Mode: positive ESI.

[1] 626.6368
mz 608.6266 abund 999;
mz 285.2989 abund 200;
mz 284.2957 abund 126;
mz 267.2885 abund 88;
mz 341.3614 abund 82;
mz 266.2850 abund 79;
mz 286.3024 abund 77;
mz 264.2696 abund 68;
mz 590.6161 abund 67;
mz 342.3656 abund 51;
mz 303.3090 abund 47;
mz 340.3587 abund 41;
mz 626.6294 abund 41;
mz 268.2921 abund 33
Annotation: Ion formula probably C40H82NO3+. What was isolated is the M+2 isotope of that ion. RT = 1505 s

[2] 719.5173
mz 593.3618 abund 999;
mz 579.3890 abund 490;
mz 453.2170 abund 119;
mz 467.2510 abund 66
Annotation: Ion formula probably C46H72O4P+. This scan alone may not settle the call. Much of the strong signal is not assigned to this ion. RT = 1506 s

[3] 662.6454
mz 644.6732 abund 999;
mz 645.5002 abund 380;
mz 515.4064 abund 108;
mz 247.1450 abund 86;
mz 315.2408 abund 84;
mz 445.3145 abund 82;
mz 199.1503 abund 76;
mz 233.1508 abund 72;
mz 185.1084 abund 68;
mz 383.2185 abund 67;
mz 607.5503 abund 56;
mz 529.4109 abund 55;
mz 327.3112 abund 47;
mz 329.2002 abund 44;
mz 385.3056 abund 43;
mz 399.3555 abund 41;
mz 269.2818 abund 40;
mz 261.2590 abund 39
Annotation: Ion formula probably C43H84NO3+. This scan alone may not settle the call. Much of the strong signal is not assigned to this ion. RT = 1507 s

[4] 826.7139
mz 808.6798 abund 999 [C49H92O8+•];
mz 646.6366 abund 250;
mz 767.6628 abund 73;
mz 768.6323 abund 70;
mz 809.6163 abund 50;
mz 664.7202 abund 38;
mz 647.5214 abund 31
Annotation: Ion formula probably C49H96NO8+. This scan alone may not settle the call. RT = 1508 s

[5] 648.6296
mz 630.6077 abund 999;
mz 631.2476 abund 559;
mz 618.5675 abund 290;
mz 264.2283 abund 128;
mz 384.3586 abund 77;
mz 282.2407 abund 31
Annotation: Ion formula C42H82NO3+; adduct and structure open. This scan alone may not settle the call. Much of the strong signal is not assigned to this ion. RT = 1510 s

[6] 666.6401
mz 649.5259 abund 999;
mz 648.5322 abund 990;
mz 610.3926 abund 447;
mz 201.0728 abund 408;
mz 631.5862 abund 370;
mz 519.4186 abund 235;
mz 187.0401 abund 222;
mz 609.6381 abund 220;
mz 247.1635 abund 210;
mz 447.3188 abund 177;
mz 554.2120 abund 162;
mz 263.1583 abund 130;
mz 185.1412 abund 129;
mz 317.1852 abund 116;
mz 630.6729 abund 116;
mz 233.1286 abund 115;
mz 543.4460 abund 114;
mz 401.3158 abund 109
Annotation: Ion formula probably C42H84NO4+. Much of the strong signal is not assigned to this ion. RT = 1510 s

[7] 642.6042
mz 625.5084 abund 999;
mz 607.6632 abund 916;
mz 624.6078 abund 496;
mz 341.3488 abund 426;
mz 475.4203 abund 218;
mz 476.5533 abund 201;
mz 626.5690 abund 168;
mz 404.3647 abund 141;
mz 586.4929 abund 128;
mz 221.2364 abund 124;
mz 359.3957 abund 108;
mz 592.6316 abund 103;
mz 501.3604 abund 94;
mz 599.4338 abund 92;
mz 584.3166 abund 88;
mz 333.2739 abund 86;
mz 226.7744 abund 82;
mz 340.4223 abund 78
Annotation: Ion formula C39H80NO5+; adduct and structure open. This scan alone may not settle the call. Much of the strong signal is not assigned to this ion. RT = 1518 s

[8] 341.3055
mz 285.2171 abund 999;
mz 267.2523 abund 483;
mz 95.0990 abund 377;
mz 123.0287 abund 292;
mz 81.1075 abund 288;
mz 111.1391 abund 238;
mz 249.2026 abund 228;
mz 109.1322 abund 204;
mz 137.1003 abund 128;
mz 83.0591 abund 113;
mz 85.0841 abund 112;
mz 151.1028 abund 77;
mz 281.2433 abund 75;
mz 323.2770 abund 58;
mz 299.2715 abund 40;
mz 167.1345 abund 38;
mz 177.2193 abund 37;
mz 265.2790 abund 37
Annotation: Ion formula probably C21H41O3+. This scan alone may not settle the call. Much of the strong signal is not assigned to this ion. RT = 1520 s

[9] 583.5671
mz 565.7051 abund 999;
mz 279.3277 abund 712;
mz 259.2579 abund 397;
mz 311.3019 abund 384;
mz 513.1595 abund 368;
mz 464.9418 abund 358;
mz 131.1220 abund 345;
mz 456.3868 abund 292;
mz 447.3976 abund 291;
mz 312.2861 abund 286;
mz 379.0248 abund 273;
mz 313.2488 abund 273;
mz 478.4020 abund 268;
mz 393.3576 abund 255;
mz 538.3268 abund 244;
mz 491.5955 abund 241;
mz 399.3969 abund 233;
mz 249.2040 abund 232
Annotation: Ion formula probably C37H75O4+. This scan alone may not settle the call. RT = 1523 s

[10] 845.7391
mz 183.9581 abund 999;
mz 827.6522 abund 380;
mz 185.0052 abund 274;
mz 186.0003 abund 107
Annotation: Ion formula probably C49H100N2O6P+. What was isolated is the M+2 isotope of that ion. RT = 1525 s

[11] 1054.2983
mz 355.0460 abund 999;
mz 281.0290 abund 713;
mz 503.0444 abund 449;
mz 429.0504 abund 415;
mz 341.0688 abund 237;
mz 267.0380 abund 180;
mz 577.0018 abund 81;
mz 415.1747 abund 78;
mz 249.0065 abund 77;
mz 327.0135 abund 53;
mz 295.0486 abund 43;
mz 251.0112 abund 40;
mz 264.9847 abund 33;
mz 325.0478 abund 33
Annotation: Likely siloxane background ion. This scan alone may not settle the call. RT = 1526 s

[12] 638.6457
mz 620.6355 abund 999 [C41H82NO2+ (loss of H2O)];
mz 284.2956 abund 330 [C18H38NO+];
mz 266.2850 abund 147 [C18H36N+];
mz 354.3741 abund 145 [C23H48NO+];
mz 302.3063 abund 94 [C18H40NO2+];
mz 602.6251 abund 73 [C41H80NO+ (loss of 2 H2O)];
mz 270.2804 abund 49 [C17H36NO+]
Annotation: Probably Cer 41:0;O2, C41H83NO3, as [M+H]+. RT = 1527 s

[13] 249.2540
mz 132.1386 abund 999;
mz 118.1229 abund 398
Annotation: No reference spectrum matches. No formula scored well. Low-mass fragments fit 132.1386 C7H18NO+, 118.1229 C6H16NO+. RT = 1528 s

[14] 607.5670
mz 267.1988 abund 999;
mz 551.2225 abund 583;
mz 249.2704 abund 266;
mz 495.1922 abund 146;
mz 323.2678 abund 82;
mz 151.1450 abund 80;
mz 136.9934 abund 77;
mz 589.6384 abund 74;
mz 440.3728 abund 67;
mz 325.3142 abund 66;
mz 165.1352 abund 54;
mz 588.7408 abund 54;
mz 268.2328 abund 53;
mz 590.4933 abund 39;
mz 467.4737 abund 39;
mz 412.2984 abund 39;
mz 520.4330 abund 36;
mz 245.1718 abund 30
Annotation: Ion formula C39H75O4+; adduct and structure open. This scan alone may not settle the call. RT = 1529 s

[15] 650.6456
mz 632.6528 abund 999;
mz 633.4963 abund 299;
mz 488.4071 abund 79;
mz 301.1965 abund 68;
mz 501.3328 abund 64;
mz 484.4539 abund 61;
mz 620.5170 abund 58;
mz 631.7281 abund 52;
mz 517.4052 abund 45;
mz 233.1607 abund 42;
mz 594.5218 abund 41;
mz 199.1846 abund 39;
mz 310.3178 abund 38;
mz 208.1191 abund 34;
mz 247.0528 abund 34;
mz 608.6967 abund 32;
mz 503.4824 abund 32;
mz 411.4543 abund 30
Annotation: Ion formula probably C42H84NO3+. Much of the strong signal is not assigned to this ion. RT = 1542 s

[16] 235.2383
mz 118.1229 abund 999 [C6H16NO+];
mz 132.1384 abund 100 [C7H18NO+]
Annotation: Ion formula probably C12H31N2O2+. RT = 1548 s

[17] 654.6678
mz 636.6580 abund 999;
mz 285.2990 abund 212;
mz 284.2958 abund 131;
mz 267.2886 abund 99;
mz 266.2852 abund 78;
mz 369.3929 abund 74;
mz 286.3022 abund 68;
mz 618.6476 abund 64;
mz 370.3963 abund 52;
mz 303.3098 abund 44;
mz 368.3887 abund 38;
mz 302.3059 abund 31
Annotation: Ion formula C42H86NO3+; adduct and structure open. What was isolated is the M+2 isotope of that ion. RT = 1550 s

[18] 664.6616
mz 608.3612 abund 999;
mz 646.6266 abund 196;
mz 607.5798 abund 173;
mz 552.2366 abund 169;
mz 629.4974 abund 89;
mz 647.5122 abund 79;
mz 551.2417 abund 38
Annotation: Ion formula C43H86NO3+; adduct and structure open. This scan alone may not settle the call. Much of the strong signal is not assigned to this ion. RT = 1558 s

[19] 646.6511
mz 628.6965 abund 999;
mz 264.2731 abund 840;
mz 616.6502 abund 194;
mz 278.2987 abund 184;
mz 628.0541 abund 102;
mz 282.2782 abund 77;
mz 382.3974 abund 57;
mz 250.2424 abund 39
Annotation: Ion formula C43H84NO2+; adduct and structure open. This scan alone may not settle the call. Much of the strong signal is not assigned to this ion. RT = 1558 s

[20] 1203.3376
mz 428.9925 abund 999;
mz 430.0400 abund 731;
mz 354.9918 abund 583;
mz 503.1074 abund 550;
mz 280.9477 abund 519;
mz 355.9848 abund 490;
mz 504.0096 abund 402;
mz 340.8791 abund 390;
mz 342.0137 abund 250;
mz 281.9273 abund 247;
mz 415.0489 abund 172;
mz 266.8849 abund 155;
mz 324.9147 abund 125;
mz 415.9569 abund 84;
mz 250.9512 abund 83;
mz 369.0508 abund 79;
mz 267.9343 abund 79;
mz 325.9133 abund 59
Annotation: Likely siloxane background ion. This scan alone may not settle the call. RT = 1561 s

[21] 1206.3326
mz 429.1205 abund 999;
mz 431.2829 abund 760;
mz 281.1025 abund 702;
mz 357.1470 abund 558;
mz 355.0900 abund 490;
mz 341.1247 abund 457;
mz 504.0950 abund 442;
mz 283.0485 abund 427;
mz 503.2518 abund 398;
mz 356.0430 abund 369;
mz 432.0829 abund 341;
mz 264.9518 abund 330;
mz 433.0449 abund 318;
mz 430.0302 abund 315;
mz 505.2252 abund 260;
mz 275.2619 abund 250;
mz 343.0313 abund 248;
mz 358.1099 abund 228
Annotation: Likely siloxane background ion. This scan alone may not settle the call. RT = 1564 s

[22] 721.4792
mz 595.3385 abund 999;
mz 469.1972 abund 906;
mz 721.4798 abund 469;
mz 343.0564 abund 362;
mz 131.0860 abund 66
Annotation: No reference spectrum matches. Candidate ion formulas, none certain: C43H65N2O7+ 0.13. Low-mass fragments fit 131.0860 C10H11+. RT = 1568 s

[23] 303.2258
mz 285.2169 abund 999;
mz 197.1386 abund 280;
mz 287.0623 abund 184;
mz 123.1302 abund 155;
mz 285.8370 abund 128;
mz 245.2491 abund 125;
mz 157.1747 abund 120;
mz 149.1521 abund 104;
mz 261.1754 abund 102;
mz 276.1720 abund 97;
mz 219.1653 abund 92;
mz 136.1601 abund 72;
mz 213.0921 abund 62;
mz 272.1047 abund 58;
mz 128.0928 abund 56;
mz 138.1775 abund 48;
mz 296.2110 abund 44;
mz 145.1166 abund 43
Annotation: Ion formula probably C13H32N2NaO4+. This ion alone may not settle the call. RT = 1569 s

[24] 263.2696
mz 132.1386 abund 999 [C7H18NO+];
mz 146.1545 abund 63 [C8H20NO+]
Annotation: Ion formula probably C14H35N2O2+. RT = 1571 s

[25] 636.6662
mz 268.3007 abund 999 [C18H38N+];
mz 618.6564 abund 490 [C42H84NO+ (loss of H2O)];
mz 368.3898 abund 261 [C24H50NO+];
mz 286.3112 abund 174 [C18H40NO+];
mz 97.1014 abund 30
Annotation: Tentatively N-[(2S,3R)-3-hydroxyoctadecan-2-yl]tetracosanamide, CCCCCCCCCCCCCCCCCCCCCCCC(=O)NC(C)C(O)CCCCCCCCCCCCCCC or a related isomer (C42H85NO2, [M+H]+). RT = 1573 s.
Candidates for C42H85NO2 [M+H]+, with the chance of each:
- N-[(2S,3R)-3-hydroxyoctadecan-2-yl]tetracosanamide, CCCCCCCCCCCCCCCCCCCCCCCC(=O)NC(C)C(O)CCCCCCCCCCCCCCC: 53%
- N-(1-hydroxyoctadecan-2-yl)tetracosanamide, CCCCCCCCCCCCCCCCCCCCCCCC(=O)NC(CO)CCCCCCCCCCCCCCCC: 5%
- none of these: 42%

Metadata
Organism or sample type: Homo sapiens
Acquired on: LTQ Orbitrap Velos
Preparation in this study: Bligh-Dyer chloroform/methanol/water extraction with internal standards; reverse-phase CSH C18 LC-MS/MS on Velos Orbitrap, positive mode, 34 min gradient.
This injection: treatment: SARS-CoV-2 infection (USA-WA1/2020); material: cells; strain: HEK293T-ACE2
Dataset: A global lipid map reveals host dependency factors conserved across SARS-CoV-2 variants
